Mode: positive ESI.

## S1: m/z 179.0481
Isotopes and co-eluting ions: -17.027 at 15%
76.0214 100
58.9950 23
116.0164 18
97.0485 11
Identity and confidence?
Likely Cys-gly, NC(CS)C(=O)NCC(=O)O or a close isomer (C5H10N2O3S, [M+H]+). Class: Carboxylic acids and derivatives. Confidence 0.88. Elutes at 681 s. Collision energy 50.
Structure candidates for C5H10N2O3S [M+H]+, most likely first: Cys-gly, NC(CS)C(=O)NCC(=O)O 0.88 | none of these 0.12
Annotated peaks: m/z 58.9950 C2H3S+ | m/z 76.0214 C2H6NS+ | m/z 116.0164 C4H6NOS+

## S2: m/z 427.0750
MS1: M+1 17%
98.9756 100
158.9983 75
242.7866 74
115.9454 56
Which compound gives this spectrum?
Reads as inorganic or metal-containing ion. Confidence 0.65. Elutes at 636 s. Collision energy 50.

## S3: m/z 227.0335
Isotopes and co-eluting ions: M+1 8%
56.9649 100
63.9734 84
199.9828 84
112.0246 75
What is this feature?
Reads as inorganic or metal-containing ion. Confidence 0.65. Elutes at 662 s. Collision energy 50.

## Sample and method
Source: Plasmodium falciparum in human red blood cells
Mass spectrometer: Thermo Orbitrap Exploris 240
Strain: PfD7-GFP
Health: infected
Time: 8 h
Treatment: vehicle (DMSO)
Material: red blood cells
This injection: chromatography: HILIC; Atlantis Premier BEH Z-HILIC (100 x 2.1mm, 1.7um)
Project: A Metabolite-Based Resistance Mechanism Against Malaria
